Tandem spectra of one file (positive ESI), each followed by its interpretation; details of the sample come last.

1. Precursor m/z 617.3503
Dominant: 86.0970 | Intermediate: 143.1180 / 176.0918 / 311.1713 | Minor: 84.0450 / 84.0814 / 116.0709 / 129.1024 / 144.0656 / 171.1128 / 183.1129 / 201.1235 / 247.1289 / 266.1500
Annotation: Low-mass fragments fit 171.1128 C8H15N2O2+, 144.0656 C6H10NO3+, 143.1180 C7H15N2O+, 129.1024 C6H13N2O+, 116.0709 C5H10NO2+, 86.0970 C5H12N+, 84.0814 C5H10N+, 84.0450 C4H6NO+. Formula candidates: C27H49N6O10+, score 0.42. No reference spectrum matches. RT = 4.7 min

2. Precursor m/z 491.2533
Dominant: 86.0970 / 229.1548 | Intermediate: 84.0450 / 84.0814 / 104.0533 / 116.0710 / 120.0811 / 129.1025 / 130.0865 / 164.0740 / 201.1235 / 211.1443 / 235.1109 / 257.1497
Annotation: Low-mass fragments fit 130.0865 C6H12NO2+, 129.1025 C6H13N2O+, 116.0710 C5H10NO2+, 86.0970 C5H12N+, 84.0814 C5H10N+, 84.0450 C4H6NO+. Formula: undetermined. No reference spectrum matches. RT = 4.6 min

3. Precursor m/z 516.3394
Dominant: 86.0970 [C5H12N+] | Intermediate: 84.0450 [C4H6NO+] / 116.0709 [C5H10NO2+] / 129.1024 [C6H13N2O+] / 257.1495 [C12H21N2O4+] / 342.2392 [C17H32N3O4+] | Minor: 84.0814 [C5H10N+] / 101.0714 [C4H9N2O+] / 120.0810 / 143.1180 [C7H15N2O+] / 146.1176 [C7H16NO2+] / 197.1286 [C10H17N2O2+] / 215.1390 [C10H19N2O3+] / 498.3301 [C24H44N5O6+]
Annotation: Best ion formula, uncertain: C24H46N5O7+. RT = 4.8 min

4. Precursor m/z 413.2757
Dominant: 86.0970 [C5H12N+] / 141.1023 [C7H13N2O+] / 169.0972 [C8H13N2O2+] / 169.1335 [C9H17N2O+] / 243.1703 [C12H23N2O3+] | Intermediate: 130.0864 [C6H12NO2+] / 143.1179 [C7H15N2O+] / 146.1176 [C7H16NO2+] / 197.1285 [C10H17N2O2+] / 245.1859 [C12H25N2O3+] / 268.1656 [C13H22N3O3+] / 413.2764 [C20H37N4O5+ (precursor)] | Minor: 120.0810 / 171.1128 [C8H15N2O2+]
Annotation: C20H37N4O5+; most likely C20H36N4O5 as [M+H]+. No structure assigned. RT = 4.7 min

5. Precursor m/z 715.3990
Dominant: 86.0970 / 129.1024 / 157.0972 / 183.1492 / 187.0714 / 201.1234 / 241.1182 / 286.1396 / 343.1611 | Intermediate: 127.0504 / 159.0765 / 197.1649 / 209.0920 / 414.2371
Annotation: Low-mass fragments fit 159.0765 C6H11N2O3+, 157.0972 C7H13N2O2+, 129.1024 C6H13N2O+, 127.0504 C5H7N2O2+, 86.0970 C5H12N+. Formula: undetermined. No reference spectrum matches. RT = 4.8 min

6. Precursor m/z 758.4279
Dominant: 86.0970 [C5H12N+] / 181.0971 [C9H13N2O2+] | Intermediate: 84.0450 [C4H6NO+] / 84.0814 [C5H10N+] / 116.0709 [C5H10NO2+] / 129.1025 [C6H13N2O+] / 169.1336 [C9H17N2O+] / 197.1286 [C10H17N2O2+] / 199.1078 [C9H15N2O3+] / 201.1235 [C9H17N2O3+] / 215.1391 [C10H19N2O3+] / 243.1336 [C11H19N2O4+] / 298.1760 [C14H24N3O4+] / 758.4354 [C34H60N7O12+ (precursor)]
Annotation: C34H60N7O12+; most likely C34H59N7O12 as [M+H]+. No structure assigned. RT = 4.7 min

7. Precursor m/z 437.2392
Dominant: 86.0970 [C5H12N+] / 120.0810 / 180.1019 [C10H14NO2+] | Intermediate: 84.0450 [C4H6NO+] / 84.0814 [C5H10N+] / 116.0709 [C5H10NO2+] / 129.1024 [C6H13N2O+] / 131.0816 [C5H11N2O2+] / 159.0765 [C6H11N2O3+] / 159.1127 [C7H15N2O2+] / 213.1234 [C10H17N2O3+] / 258.1447 [C11H20N3O4+] | Minor: 187.1078 [C8H15N2O3+] / 279.1701 [C15H23N2O3+]
Annotation: C21H33N4O6+; most likely C21H32N4O6 as [M+H]+. No structure assigned. RT = 4.7 min

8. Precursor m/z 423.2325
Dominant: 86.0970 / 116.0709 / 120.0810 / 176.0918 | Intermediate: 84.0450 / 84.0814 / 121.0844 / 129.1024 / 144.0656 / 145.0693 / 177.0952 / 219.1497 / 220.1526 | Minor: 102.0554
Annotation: Best ion formula, uncertain: C21H32N3O6+. What was isolated is the M+1 isotope of that ion. RT = 4.7 min

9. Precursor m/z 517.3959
Dominant: 86.0970 [C5H12N+] | Intermediate: 116.0709 [C5H10NO2+] / 129.1024 [C6H13N2O+] / 146.1176 [C7H16NO2+] / 176.0918 [C7H14NO4+] / 215.1389 [C10H19N2O3+] / 229.1546 [C11H21N2O3+] / 259.2017 [C13H27N2O3+] | Minor: 84.0450 [C4H6NO+] / 84.0814 [C5H10N+] / 102.0554 [C4H8NO2+] / 120.0810 / 162.0761 [C6H12NO4+] / 211.1441 [C11H19N2O2+]
Annotation: Ion formula C26H53N4O6+; adduct and structure open. A better scan would help confirm this. RT = 4.7 min.
Ranked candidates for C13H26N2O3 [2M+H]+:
0.30 Leu-leu-ome, COC(=O)C(CC(C)C)NC(=O)C(N)CC(C)C
0.70 not listed

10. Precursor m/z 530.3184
Dominant: 86.0970 [C5H12N+] | Intermediate: 84.0450 [C4H6NO+] / 116.0709 [C5H10NO2+] / 143.1179 [C7H15N2O+] / 171.1128 [C8H15N2O2+] / 300.1555 [C13H22N3O5+] | Minor: 84.0814 [C5H10N+] / 102.0554 [C4H8NO2+] / 129.1024 [C6H13N2O+] / 157.1336 [C8H17N2O+] / 176.0917 [C7H14NO4+] / 185.1286 [C9H17N2O2+] / 201.1234 [C9H17N2O3+] / 215.1388 [C10H19N2O3+]
Annotation: C24H44N5O8+; most likely C24H43N5O8 as [M+H]+. No structure assigned. RT = 4.8 min

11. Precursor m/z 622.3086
Dominant: 120.0810 | Intermediate: 86.0970 [C5H12N+] / 116.0709 [C5H10NO2+] / 130.0864 [C6H12NO2+] / 159.1128 [C7H15N2O2+] / 187.1078 [C8H15N2O3+] / 271.1287 [C12H19N2O5+] / 307.1287 [C15H19N2O5+] | Minor: 84.0450 [C4H6NO+] / 129.1024 [C6H13N2O+] / 136.0758 [C8H10NO+] / 176.0918 [C7H14NO4+] / 219.1493 [C13H19N2O+] / 247.1441 [C14H19N2O2+]
Annotation: C29H44N5O10+; most likely C29H43N5O10 as [M+H]+. No structure assigned. RT = 4.7 min

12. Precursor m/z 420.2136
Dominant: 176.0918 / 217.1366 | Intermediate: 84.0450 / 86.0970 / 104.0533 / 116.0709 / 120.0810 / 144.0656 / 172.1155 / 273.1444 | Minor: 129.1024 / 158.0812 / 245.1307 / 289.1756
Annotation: Low-mass fragments fit 158.0812 C7H12NO3+, 144.0656 C6H10NO3+, 129.1024 C6H13N2O+, 116.0709 C5H10NO2+, 86.0970 C5H12N+, 84.0450 C4H6NO+. Formula: undetermined. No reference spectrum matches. RT = 4.6 min

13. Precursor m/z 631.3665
Dominant: 86.0970 [C5H12N+] / 173.1285 [C8H17N2O2+] / 201.1234 [C9H17N2O3+] | Intermediate: 84.0450 [C4H6NO+] / 102.0554 [C4H8NO2+] / 116.0709 [C5H10NO2+] / 120.0810 / 129.1024 [C6H13N2O+] / 173.0923 [C7H13N2O3+] / 201.0871 [C8H13N2O4+] / 231.0974 [C9H15N2O5+] / 330.1660 [C14H24N3O6+] / 401.2026 [C17H29N4O7+] | Minor: 314.1714 [C14H24N3O5+]
Annotation: C28H51N6O10+; most likely C28H50N6O10 as [M+H]+. No structure assigned. RT = 4.8 min

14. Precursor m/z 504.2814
Dominant: 86.0970 [C5H12N+] / 117.0549 [C5H9O3+] / 141.1022 [C7H13N2O+] / 169.0972 [C8H13N2O2+] | Intermediate: 89.0602 / 120.0810 / 133.0860 / 169.1335 [C9H17N2O+] / 180.1018 [C10H14NO2+] / 197.1285 [C10H17N2O2+] / 229.1547 [C11H21N2O3+] / 268.1655 [C13H22N3O3+] / 504.2814 [C25H38N5O6+ (precursor)] | Minor: 129.1024 [C6H13N2O+]
Annotation: C25H38N5O6+; most likely C25H37N5O6 as [M+H]+. No structure assigned. A better scan would help confirm this. RT = 4.7 min.
Ranked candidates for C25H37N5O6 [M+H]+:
0.14 CC(C)CC(N)C(=O)NC(CCC(N)=O)C(=O)NC(Cc1ccccc1)C(=O)N1CCCC1C(=O)O (in silico)
0.86 not listed

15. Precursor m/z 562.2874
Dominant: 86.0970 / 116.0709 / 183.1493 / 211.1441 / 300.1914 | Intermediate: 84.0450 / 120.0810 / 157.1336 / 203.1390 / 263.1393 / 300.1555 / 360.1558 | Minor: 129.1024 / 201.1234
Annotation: Low-mass fragments fit 157.1336 C8H17N2O+, 129.1024 C6H13N2O+, 116.0709 C5H10NO2+, 86.0970 C5H12N+, 84.0450 C4H6NO+. Formula candidates: C27H40N5O8+, score 0.21. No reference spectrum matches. RT = 4.7 min

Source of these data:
Study organism: Lingulodinium
Instrument: Q Exactive
Preparation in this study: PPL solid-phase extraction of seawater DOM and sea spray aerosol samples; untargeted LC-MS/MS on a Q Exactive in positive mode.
Run details: material: seawater dissolved organic matter (PPL extracted); method: positive mode; setting: coastal pier, red tide bloom
Project: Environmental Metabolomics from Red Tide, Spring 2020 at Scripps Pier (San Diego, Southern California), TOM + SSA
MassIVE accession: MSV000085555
